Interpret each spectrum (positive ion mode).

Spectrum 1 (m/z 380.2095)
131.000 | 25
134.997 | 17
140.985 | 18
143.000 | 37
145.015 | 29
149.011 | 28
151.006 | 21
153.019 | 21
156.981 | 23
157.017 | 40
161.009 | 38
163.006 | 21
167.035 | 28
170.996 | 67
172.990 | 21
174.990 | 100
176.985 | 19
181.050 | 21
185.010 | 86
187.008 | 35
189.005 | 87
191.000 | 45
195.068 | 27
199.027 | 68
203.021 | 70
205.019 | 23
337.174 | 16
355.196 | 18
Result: Reads as metal adduct ion. RT 8.4 min.

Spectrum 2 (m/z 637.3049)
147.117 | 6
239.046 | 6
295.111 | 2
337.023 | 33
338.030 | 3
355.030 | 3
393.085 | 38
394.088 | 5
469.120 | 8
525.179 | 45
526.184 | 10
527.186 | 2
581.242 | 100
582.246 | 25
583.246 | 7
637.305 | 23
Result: Tentative composition C33H51O8P2+. RT 8.1 min.
Candidates for C33H50O8P2 [M+H]+, with the chance of each: CC(C)(C)c1ccc(OP2(=O)OCC3(CO2)COP(=O)(Oc2ccc(C(C)(C)C)cc2C(C)(C)C)OC3)c(C(C)(C)C)c1, p=0.47 | not listed, p=0.53
Peak formulas, by exact mass: 147.117 C11H15+ | 239.046 C11H12O4P+ | 469.120 C21H27O8P2+ | 525.179 C25H35O8P2+ | 581.242 C29H43O8P2+ (C4H8 lost) | 637.305 C33H51O8P2+ (precursor)

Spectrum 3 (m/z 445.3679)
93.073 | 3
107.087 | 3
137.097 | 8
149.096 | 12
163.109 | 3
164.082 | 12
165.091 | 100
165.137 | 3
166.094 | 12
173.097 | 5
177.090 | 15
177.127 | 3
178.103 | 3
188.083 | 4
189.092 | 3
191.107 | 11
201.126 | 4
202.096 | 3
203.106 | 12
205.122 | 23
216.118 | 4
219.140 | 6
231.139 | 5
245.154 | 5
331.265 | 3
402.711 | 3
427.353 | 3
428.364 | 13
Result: Tentative composition C29H49O3+. Class: Prenol lipids. RT 8.8 min.
Candidates for C29H48O3 [M+H]+, with the chance of each: Cc1c(C)c2c(c(C)c1O)CC(=O)C(C)(CCCC(C)CCCC(C)CCCC(C)C)O2, p=0.07 | Cc1c(C)c2c(c(C)c1O)CCC(C)(CCCC(C)CCCC(C)CCCC1(C)CO1)O2 (in silico), p=0.06 | Cc1c(C)c2c(c(C)c1O)CCC(C)(CCCC(C)CCCC(C)CCCC(C)C=O)O2 (in silico), p=0.05 | not listed, p=0.82
Peak formulas, by exact mass: 137.097 C9H13O+ | 149.096 C10H13O+ | 165.091 C10H13O2+ | 173.097 C12H13O+ | 191.107 C12H15O2+ | 203.106 C13H15O2+ | 205.122 C13H17O2+ | 231.139 C15H19O2+ | 245.154 C16H21O2+ | 428.364 C29H48O2+•

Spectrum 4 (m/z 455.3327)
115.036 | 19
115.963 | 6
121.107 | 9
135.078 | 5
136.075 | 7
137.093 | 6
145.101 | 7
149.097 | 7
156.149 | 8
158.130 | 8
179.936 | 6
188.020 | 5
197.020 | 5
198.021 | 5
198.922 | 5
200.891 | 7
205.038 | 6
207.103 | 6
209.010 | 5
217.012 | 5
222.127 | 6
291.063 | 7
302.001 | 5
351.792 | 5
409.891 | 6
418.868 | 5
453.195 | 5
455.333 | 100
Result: Tentative composition C24H48NaO6+. A better scan would help confirm this. RT 7.2 min.

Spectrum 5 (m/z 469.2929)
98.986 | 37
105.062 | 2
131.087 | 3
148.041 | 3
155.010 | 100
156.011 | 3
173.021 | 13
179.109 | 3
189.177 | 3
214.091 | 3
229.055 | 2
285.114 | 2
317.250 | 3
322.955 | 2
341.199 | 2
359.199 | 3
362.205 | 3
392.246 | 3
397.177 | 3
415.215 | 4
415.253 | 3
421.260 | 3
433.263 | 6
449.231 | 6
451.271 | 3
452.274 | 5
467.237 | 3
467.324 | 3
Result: Tentative composition C22H46O8P+. A better scan would help confirm this. RT 6.9 min.
Peak formulas, by exact mass: 155.010 C3H8O5P+ | 173.021 C3H10O6P+

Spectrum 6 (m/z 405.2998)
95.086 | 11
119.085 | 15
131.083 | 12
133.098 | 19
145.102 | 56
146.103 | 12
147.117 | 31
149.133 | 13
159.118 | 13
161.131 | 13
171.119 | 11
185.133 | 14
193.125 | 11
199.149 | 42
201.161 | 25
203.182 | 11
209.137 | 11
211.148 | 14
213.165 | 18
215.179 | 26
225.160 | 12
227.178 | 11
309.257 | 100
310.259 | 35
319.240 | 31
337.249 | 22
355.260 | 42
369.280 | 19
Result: [M+H]+ of C25H40O4; best candidate, uncertain: methyl (3alpha)-3-hydroxy-12-oxocholan-24-oate, COC(=O)CCC(C)C1CCC2C3CCC4CC(O)CCC4(C)C3CC(=O)C12C. Class: Steroids and steroid derivatives. RT 6.6 min.
Candidates for C25H40O4 [M+H]+, with the chance of each: methyl (3alpha)-3-hydroxy-12-oxocholan-24-oate, COC(=O)CCC(C)C1CCC2C3CCC4CC(O)CCC4(C)C3CC(=O)C12C, p=0.50 | COC1CCC2(C)C(CCC3C2CC(=O)C2(C)C(C(C)CCC(=O)O)CCC32)C1, p=0.09 | COC(=O)CCC(C)C1CCC2C3CCC4CCCCC4(C)C3C(O)C(=O)C12C, p=0.08 | COC(=O)CCC(C)C1CCC2C3C(=O)CC4CC(O)CCC4(C)C3CCC12C, p=0.04 | not listed, p=0.29
Peak formulas, by exact mass: 95.086 C7H11+ | 119.085 C9H11+ | 145.102 C11H13+ | 147.117 C11H15+ | 149.133 C11H17+ | 159.118 C12H15+ | 185.133 C14H17+ | 199.149 C15H19+ | 211.148 C16H19+ | 215.179 C16H23+ | 309.257 C23H33+ (C2H8O4 lost) | 369.280 C25H37O2+ (2 H2O lost)

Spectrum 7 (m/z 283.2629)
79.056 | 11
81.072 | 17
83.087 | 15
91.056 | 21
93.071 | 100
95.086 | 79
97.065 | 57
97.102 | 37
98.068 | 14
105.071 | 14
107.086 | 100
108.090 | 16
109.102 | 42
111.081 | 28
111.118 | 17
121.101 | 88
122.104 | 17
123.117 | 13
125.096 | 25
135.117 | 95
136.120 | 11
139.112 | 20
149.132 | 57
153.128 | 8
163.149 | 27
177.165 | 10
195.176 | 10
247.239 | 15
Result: C18H35O2+; most likely C18H34O2 as [M+H]+. No structure assigned. Class: Fatty Acyls. RT 7.1 min.
Peak formulas, by exact mass: 93.071 C7H9+ | 95.086 C7H11+ | 97.065 C6H9O+ | 97.102 C7H13+ | 107.086 C8H11+ | 109.102 C8H13+ | 111.081 C7H11O+ | 111.118 C8H15+ | 121.101 C9H13+ | 123.117 C9H15+ | 125.096 C8H13O+ | 135.117 C10H15+ | 139.112 C9H15O+ | 149.132 C11H17+ | 153.128 C10H17O+

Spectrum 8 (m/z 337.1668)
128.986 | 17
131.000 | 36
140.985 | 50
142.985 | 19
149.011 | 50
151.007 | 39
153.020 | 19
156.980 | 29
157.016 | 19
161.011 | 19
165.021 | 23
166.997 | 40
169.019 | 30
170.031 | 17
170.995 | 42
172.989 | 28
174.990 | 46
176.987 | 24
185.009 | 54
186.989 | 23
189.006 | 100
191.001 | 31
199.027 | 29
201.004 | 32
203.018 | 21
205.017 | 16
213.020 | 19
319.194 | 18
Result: Reads as metal adduct ion. RT 7.9 min.

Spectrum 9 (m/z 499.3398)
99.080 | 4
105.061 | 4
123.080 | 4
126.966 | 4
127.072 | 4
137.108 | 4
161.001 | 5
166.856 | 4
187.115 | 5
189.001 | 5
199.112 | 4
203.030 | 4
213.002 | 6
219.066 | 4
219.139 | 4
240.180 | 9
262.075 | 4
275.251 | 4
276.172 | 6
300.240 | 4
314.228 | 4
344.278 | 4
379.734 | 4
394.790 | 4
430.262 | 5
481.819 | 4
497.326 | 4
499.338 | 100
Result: Tentative composition C24H52O8P+. A better scan would help confirm this. RT 8.0 min.

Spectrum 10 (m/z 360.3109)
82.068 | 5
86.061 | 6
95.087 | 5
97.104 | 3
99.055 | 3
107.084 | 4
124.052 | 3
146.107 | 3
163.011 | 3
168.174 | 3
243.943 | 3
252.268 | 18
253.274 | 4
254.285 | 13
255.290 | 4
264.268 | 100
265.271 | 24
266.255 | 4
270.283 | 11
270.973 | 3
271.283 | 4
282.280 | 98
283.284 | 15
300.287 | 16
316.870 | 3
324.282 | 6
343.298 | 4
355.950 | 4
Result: Composition C20H42NO4+; not identified further. A better scan would help confirm this. RT 6.6 min.

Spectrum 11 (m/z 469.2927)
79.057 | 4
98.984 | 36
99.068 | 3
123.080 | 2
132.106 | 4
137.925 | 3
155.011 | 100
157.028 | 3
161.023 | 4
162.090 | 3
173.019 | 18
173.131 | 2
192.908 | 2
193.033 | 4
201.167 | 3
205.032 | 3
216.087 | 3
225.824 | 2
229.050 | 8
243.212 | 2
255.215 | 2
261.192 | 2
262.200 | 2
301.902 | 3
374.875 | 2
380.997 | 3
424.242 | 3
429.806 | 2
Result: Tentative composition C22H46O8P+. A better scan would help confirm this. RT 7.2 min.
Peak formulas, by exact mass: 98.984 H4O4P+ | 155.011 C3H8O5P+

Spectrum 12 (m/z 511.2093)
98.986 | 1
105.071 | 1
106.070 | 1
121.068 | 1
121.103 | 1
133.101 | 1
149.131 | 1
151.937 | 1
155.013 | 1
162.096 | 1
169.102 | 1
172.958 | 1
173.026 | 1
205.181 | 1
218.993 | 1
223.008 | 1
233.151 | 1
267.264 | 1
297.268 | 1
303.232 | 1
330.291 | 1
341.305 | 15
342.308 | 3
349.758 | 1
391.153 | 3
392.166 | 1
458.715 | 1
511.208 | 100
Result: Tentative composition C30H32NaO6+. This ion alone may not settle the call. RT 7.5 min.

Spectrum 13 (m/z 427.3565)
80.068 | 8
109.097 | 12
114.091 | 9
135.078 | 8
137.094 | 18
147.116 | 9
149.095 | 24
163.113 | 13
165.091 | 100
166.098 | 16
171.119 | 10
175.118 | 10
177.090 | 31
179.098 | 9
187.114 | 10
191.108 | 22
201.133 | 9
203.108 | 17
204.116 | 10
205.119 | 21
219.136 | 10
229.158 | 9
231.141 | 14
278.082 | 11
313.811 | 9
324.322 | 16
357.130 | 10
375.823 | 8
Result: C29H47O2+; most likely C29H46O2 as [M+H]+. No structure assigned. RT 8.2 min.

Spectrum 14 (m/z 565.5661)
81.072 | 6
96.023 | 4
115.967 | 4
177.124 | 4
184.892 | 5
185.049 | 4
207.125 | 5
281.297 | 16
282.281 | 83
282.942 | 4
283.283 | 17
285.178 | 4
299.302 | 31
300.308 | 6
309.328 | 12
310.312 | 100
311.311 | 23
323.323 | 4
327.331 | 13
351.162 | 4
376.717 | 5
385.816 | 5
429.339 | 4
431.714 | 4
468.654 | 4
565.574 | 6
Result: Composition C36H73N2O2+; not identified further. A better scan would help confirm this. RT 9.0 min.

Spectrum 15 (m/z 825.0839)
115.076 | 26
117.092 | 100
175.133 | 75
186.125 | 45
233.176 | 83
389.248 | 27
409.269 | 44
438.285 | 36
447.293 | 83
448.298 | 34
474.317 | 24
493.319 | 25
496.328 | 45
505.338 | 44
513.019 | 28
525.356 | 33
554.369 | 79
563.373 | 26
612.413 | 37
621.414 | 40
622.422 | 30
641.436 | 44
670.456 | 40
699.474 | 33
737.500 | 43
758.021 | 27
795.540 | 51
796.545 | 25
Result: Small ions: 115.076 C6H11O2+. Formula: undetermined. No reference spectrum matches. RT 9.5 min.

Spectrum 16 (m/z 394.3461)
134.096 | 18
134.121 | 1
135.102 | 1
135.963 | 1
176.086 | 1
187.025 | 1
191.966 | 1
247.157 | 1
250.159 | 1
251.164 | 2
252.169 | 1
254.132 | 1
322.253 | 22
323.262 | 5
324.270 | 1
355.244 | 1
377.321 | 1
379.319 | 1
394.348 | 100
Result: [M+H]+ of C28H43N; best candidate, uncertain: DODPA, CC(C)(C)CC(C)(C)c1ccc(Nc2ccc(C(C)(C)CC(C)(C)C)cc2)cc1. Class: Benzene and substituted derivatives. RT 9.7 min.
Candidates for C28H43N [M+H]+, with the chance of each: DODPA, CC(C)(C)CC(C)(C)c1ccc(Nc2ccc(C(C)(C)CC(C)(C)C)cc2)cc1, p=0.68 | CCCCCC(C)(C)c1ccc(Nc2ccc(C(C)(C)CCCCC)cc2)cc1, p=0.12 | CCC(C)(C)C(C)(C)c1ccc(Nc2ccc(C(C)(C)C(C)(C)CC)cc2)cc1, p=0.04 | not listed, p=0.16
Peak formulas, by exact mass: 134.096 C9H12N+ | 322.253 C23H32N+ (C5H12 lost) | 323.262 C23H33N+• | 324.270 C23H34N+ (C5H10 lost) | 394.348 C28H44N+ (precursor)

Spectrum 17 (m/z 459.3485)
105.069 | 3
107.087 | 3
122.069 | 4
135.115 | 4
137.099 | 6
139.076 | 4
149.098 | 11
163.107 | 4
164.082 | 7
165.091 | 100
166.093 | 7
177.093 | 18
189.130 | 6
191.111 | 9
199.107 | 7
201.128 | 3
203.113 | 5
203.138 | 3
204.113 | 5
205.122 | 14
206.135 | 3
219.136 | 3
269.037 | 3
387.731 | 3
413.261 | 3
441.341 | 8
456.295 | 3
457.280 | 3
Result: Composition C29H47O4+; not identified further. A better scan would help confirm this. RT 8.5 min.
Peak formulas, by exact mass: 139.076 C8H11O2+ | 165.091 C10H13O2+ | 205.122 C13H17O2+

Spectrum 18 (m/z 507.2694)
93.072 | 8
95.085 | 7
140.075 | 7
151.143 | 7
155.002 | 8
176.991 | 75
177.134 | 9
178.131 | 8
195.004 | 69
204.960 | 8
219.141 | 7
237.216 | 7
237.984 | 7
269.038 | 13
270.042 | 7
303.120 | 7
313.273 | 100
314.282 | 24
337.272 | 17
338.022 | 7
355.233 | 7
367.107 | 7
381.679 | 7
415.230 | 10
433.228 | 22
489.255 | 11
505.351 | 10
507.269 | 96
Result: Tentative composition C22H45NaO9P+. RT 6.8 min.

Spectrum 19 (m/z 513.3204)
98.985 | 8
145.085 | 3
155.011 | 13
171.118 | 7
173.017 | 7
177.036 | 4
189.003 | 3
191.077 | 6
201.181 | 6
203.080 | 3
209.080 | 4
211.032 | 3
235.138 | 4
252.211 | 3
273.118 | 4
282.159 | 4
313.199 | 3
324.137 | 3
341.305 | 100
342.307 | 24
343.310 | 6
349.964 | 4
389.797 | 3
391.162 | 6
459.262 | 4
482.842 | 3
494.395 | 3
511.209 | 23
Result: A weak lead: LPG 18:0, C24H49O9P, [M+H]+. A better scan would help confirm this. RT 7.5 min.
Peak formulas, by exact mass: 98.985 H4O4P+ | 155.011 C3H8O5P+ | 171.118 C13H15+ | 341.305 C21H41O3+

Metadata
Sample origin: Mus musculus
Mass spectrometer: impact
This injection: material: caecum tissue; health: healthy; method: C18 RP-UHPLC, Bruker Maxis Impact, positive ESI; extract: methanol-water (1:1)
Title: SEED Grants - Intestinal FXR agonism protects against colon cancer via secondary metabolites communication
